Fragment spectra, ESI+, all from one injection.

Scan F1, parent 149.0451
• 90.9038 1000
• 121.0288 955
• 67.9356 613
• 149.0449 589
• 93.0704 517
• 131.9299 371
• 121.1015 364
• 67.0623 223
No annotation. Retention 124 s.

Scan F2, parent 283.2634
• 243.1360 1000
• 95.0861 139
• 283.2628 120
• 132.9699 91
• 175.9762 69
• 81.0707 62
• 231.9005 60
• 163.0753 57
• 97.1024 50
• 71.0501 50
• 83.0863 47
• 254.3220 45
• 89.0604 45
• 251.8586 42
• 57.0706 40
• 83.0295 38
Ion formula probably C18H35O2+. This spectrum alone may not be enough to confirm it. Some main peaks are unassigned, so the spectrum may be mixed. Retention 152 s.

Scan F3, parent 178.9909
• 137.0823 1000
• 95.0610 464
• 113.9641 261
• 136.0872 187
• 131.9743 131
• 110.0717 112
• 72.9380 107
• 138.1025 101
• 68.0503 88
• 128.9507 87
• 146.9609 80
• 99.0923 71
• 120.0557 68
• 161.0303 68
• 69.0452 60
Unassigned. Retention 278 s.

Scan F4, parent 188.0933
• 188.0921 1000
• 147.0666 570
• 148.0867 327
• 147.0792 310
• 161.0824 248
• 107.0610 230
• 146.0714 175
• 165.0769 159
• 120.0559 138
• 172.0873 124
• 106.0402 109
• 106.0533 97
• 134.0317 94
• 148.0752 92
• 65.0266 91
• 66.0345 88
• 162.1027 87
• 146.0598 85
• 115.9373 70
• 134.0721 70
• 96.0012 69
Precursor loses HCN to 161.0824. By mass alone: 120.0559 C6H6N3+, 107.0610 C6H7N2+, 106.0402 C5H4N3+. Retention 289 s.

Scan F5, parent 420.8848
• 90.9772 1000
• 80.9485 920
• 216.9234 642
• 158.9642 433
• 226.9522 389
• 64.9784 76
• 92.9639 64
Likely inorganic or metal-containing ion. (p = 0.80). Retention 354 s.

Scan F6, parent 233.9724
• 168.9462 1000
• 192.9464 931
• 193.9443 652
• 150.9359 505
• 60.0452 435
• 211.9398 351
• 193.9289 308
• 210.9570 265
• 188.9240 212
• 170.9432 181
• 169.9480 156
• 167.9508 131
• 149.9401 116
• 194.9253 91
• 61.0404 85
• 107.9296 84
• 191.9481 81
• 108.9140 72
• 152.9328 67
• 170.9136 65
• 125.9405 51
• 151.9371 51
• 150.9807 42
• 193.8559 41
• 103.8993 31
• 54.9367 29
Likely inorganic or metal-containing ion. (p = 0.80). Retention 364 s.

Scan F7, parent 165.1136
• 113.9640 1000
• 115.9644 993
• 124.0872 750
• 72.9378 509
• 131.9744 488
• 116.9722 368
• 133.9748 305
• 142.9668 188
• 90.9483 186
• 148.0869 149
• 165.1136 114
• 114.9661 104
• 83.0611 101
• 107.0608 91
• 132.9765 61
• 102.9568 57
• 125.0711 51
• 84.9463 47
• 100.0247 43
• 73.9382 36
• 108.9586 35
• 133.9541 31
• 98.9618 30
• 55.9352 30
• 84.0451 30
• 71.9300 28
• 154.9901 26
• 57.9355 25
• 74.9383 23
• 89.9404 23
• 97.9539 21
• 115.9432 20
Precursor loses NH3 to 148.0869. Ion formula probably C8H13N4+. Some main peaks are unassigned, so the spectrum may be mixed. Retention 364 s.

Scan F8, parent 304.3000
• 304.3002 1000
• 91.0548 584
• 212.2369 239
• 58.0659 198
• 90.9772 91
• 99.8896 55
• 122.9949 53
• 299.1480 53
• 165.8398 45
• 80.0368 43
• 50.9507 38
[M]+ of C21H38N; a weak lead is Benzododecinium, CCCCCCCCCCCC[N+](C)(C)Cc1ccccc1 or something close to it. This spectrum alone may not be enough to confirm it. (p = 0.60). Retention 633 s.
Ranked candidates for C21H38N [M]+: 0.60 Benzododecinium, CCCCCCCCCCCC[N+](C)(C)Cc1ccccc1 | 0.40 other

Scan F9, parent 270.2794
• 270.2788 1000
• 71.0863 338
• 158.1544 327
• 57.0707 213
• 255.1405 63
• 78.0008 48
By mass alone: 158.1544 C9H20NO+, 71.0863 C5H11+. Retention 648 s.

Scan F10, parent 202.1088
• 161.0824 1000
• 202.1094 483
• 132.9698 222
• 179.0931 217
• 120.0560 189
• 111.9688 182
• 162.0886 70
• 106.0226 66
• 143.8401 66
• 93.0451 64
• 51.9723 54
Composition C10H12N5+; not identified further. A better scan would help confirm this. (p = 0.98). Retention 649 s.

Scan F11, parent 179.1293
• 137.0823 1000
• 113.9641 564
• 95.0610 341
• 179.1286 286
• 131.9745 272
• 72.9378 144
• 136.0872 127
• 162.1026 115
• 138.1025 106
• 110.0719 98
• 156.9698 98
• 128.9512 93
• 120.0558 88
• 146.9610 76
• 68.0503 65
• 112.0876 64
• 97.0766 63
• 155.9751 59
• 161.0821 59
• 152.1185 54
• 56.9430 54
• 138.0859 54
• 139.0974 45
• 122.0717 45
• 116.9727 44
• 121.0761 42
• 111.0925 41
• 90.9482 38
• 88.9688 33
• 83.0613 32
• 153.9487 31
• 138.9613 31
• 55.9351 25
Precursor loses NH3 to 162.1026, C3H6 to 137.0823. C9H15N4+; most likely C9H14N4 as [M+H]+. No structure assigned. (p = 0.74). Retention 695 s.

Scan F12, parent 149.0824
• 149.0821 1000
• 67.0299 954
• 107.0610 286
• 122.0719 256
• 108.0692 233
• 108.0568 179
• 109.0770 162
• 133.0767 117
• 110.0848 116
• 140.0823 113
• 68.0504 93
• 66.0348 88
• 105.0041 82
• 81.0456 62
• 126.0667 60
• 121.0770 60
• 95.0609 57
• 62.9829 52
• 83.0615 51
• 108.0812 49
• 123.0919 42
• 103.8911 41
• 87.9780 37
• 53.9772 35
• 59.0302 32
Precursor loses HCN to 122.0719. C7H9N4+; most likely C7H8N4 as [M+H]+. No structure assigned. (p = 0.77). Retention 803 s.
Ranked candidates for C7H8N4 [M+H]+: 0.09 (4,6-Dimethylpyrimidin-2-yl)cyanamide, Cc1cc(C)nc(NC#N)n1 | 0.09 (2,6-dimethylpyrimidin-4-yl)cyanamide, Cc1cc(NC#N)nc(C)n1 | 0.06 5,7-dimethyl-[1,2,4]triazolo[1,5-a]pyrimidine, Cc1cc(C)n2ncnc2n1 | 0.76 other

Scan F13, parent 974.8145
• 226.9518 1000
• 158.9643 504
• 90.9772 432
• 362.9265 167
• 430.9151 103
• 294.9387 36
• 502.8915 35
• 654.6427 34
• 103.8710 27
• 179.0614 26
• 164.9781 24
Probably not a sample metabolite as such: salt cluster ion, C14H10O24F6Na13+. (p = 0.88). Retention 830 s.

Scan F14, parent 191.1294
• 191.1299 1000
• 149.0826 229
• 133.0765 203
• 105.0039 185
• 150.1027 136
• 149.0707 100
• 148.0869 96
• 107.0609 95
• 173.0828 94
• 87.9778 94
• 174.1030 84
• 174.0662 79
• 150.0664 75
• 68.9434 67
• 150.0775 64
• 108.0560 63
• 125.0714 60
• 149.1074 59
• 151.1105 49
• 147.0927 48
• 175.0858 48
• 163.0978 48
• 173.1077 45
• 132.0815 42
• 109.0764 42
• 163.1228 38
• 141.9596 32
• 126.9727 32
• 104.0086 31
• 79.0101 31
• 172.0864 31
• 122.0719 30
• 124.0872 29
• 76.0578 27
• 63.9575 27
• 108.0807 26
Precursor loses NH3 to 174.1030, C2H4 to 163.0978, C3H6 to 149.0826. Ion formula probably C10H15N4+. (p = 0.61). Retention 833 s.

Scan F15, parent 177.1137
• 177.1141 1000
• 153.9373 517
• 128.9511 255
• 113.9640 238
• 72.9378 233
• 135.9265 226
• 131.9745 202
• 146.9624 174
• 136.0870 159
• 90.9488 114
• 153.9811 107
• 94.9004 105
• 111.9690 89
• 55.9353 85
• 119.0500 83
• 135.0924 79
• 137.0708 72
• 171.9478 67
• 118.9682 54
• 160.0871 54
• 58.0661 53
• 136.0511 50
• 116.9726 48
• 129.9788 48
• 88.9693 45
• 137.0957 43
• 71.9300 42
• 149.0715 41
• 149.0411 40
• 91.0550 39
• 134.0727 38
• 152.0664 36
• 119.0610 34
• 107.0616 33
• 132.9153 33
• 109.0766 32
Likely inorganic or metal-containing ion. (p = 0.80). Retention 836 s.

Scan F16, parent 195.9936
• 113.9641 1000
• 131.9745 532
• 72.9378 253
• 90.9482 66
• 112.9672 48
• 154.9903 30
Likely inorganic or metal-containing ion. (p = 0.80). Retention 842 s.

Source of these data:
Mass spectrometer: Q Exactive
Study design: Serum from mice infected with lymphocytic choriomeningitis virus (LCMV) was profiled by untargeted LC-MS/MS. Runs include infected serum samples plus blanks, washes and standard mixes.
Method: C18 RP UHPLC, Q Exactive, positive mode
Run type: blank
Title: Lab Serum Samples 11122019
Tags: Mouse, serum
MassIVE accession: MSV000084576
